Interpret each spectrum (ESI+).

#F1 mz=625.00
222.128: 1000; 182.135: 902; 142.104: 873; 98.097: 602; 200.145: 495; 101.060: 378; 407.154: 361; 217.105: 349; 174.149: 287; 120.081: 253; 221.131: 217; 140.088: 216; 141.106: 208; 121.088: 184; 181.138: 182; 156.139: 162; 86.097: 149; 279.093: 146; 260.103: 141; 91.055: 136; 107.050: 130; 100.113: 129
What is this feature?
Reads as inorganic or metal-containing ion. This scan alone may not settle the call. RT 2.3 min.

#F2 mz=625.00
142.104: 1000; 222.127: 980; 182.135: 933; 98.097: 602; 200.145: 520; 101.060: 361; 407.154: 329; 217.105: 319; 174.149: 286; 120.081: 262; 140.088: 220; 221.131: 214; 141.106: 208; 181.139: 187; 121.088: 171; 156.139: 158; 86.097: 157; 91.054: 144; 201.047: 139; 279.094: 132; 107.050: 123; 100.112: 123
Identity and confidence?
Reads as inorganic or metal-containing ion. This scan alone may not settle the call. RT 2.3 min.

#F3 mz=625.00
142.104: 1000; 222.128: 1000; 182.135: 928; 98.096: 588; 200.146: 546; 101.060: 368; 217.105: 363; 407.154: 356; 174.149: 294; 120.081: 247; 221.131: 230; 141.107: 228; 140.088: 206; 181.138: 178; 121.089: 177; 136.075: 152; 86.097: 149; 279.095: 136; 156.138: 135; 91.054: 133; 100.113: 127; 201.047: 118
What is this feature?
Reads as inorganic or metal-containing ion. This scan alone may not settle the call. RT 2.4 min.

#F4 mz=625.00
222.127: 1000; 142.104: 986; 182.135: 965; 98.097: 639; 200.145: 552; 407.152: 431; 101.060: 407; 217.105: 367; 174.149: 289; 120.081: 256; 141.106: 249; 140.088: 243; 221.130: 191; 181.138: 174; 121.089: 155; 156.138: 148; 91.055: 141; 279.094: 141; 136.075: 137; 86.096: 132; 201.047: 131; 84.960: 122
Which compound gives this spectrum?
Reads as inorganic or metal-containing ion. This scan alone may not settle the call. RT 2.4 min.

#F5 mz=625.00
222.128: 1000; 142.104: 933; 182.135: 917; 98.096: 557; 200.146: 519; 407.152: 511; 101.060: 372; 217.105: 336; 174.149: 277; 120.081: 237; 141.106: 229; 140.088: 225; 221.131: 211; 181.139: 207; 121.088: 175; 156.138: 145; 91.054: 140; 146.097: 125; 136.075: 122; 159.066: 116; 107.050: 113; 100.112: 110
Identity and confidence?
Reads as inorganic or metal-containing ion. This scan alone may not settle the call. RT 2.4 min.

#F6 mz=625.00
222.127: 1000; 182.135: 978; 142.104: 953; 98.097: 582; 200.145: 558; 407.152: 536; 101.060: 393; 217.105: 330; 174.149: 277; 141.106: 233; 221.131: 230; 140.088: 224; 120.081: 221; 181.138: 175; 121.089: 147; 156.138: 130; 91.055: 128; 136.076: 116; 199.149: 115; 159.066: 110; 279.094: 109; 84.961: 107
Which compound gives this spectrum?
Reads as inorganic or metal-containing ion. This scan alone may not settle the call. RT 2.4 min.

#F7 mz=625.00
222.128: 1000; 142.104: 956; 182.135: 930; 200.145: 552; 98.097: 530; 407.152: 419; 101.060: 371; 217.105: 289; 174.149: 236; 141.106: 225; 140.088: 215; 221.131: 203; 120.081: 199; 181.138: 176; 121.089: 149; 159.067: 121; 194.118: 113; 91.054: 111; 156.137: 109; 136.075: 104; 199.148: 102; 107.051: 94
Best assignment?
Reads as inorganic or metal-containing ion. This scan alone may not settle the call. RT 2.4 min.

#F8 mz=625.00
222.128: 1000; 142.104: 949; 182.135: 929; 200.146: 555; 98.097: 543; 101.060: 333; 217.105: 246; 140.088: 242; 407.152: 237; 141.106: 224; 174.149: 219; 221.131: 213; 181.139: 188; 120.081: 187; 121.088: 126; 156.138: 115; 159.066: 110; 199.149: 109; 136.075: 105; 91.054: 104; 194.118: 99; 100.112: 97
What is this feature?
Reads as inorganic or metal-containing ion. This scan alone may not settle the call. RT 2.4 min.

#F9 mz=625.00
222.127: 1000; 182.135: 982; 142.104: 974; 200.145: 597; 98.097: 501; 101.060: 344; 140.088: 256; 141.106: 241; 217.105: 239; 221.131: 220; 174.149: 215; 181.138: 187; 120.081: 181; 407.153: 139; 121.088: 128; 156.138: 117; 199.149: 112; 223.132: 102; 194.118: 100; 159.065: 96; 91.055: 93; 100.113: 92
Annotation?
Reads as inorganic or metal-containing ion. This scan alone may not settle the call. RT 2.4 min.

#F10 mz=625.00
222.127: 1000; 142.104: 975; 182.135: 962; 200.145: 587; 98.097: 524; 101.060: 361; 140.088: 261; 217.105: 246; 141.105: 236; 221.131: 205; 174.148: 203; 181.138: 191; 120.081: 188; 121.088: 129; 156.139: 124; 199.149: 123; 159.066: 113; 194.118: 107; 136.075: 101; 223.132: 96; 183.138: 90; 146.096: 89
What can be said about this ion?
Reads as inorganic or metal-containing ion. This scan alone may not settle the call. RT 2.4 min.

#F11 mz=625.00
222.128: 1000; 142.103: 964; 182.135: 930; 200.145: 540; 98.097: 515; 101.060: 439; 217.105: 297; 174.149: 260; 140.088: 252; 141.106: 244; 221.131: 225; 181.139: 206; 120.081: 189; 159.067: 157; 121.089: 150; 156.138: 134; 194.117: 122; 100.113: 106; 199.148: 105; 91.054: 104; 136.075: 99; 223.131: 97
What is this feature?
Reads as inorganic or metal-containing ion. This scan alone may not settle the call. RT 2.4 min.

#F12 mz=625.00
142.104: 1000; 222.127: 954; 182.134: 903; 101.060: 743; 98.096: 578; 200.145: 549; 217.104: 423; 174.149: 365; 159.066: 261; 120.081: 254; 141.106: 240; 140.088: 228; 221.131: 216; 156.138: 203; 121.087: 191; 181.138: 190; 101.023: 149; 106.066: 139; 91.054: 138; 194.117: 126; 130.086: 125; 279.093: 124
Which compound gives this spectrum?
Reads as inorganic or metal-containing ion. This scan alone may not settle the call. RT 2.4 min.

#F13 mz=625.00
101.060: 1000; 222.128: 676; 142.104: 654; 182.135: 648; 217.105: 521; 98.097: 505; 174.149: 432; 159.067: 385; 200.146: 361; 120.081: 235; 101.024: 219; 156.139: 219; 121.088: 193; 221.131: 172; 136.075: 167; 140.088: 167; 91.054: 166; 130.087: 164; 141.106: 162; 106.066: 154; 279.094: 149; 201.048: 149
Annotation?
Reads as inorganic or metal-containing ion. This scan alone may not settle the call. RT 2.4 min.

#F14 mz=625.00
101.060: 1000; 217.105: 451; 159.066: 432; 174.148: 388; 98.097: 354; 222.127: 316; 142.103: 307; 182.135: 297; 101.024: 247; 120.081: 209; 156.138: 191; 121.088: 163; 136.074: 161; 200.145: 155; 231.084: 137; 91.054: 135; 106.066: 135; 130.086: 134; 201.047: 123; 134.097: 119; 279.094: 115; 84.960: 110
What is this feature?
Reads as inorganic or metal-containing ion. This scan alone may not settle the call. RT 2.4 min.

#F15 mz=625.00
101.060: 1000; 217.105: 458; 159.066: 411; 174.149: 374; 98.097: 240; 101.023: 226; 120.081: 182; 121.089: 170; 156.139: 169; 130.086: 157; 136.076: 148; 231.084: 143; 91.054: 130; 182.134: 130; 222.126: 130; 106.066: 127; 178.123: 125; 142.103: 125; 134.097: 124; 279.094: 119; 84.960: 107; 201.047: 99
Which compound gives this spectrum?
Reads as inorganic or metal-containing ion. This scan alone may not settle the call. RT 2.4 min.

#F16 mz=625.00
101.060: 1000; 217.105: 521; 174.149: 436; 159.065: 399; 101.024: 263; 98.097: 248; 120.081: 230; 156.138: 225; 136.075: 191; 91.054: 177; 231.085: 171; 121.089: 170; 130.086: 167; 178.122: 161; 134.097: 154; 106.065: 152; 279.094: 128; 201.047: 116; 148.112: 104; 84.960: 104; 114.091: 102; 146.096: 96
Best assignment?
Reads as inorganic or metal-containing ion. This scan alone may not settle the call. RT 2.4 min.

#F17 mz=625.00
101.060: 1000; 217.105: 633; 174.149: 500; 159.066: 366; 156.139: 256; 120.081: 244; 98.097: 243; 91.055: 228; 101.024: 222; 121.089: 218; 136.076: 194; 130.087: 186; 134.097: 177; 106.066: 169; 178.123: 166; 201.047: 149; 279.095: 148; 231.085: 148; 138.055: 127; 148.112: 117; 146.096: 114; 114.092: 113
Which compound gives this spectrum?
Reads as inorganic or metal-containing ion. This scan alone may not settle the call. RT 2.4 min.

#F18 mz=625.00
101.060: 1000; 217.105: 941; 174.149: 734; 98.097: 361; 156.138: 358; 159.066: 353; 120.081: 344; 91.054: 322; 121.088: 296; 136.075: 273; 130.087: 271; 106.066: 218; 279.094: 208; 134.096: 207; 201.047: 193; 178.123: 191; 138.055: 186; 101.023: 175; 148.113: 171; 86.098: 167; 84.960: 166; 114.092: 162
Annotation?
Reads as inorganic or metal-containing ion. This scan alone may not settle the call. RT 2.4 min.

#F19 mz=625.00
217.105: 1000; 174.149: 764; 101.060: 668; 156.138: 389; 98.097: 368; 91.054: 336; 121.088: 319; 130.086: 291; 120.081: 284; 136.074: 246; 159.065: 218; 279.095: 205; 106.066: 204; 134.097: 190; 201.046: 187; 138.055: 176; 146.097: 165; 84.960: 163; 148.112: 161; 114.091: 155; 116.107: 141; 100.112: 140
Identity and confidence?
Reads as inorganic or metal-containing ion. This scan alone may not settle the call. RT 2.4 min.

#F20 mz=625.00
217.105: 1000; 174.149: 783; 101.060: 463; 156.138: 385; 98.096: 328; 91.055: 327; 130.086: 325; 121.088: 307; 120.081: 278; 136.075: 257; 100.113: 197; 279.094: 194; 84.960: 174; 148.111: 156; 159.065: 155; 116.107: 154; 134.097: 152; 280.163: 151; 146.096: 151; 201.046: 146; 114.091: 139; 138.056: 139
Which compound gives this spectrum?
Reads as inorganic or metal-containing ion. This scan alone may not settle the call. RT 2.4 min.

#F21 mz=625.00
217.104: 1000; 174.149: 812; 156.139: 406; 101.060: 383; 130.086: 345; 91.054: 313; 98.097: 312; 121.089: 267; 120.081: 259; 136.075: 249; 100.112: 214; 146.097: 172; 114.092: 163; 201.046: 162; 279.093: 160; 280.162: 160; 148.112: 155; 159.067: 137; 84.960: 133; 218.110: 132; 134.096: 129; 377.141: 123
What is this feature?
Reads as inorganic or metal-containing ion. This scan alone may not settle the call. RT 2.4 min.

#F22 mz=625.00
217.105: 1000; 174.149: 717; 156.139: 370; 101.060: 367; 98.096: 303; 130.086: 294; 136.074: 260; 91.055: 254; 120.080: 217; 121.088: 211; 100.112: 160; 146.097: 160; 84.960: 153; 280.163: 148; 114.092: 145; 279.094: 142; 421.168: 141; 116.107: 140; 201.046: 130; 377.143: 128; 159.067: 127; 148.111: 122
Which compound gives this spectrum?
Reads as inorganic or metal-containing ion. This scan alone may not settle the call. RT 2.4 min.

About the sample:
Source given for the study: cover crops
This injection: setting: hydroponic; material: root exudate; method: UPLC T3 column, positive mode, Q-TOF DIA
Study: CoverCrop RootExudates LCMS/MS DIA
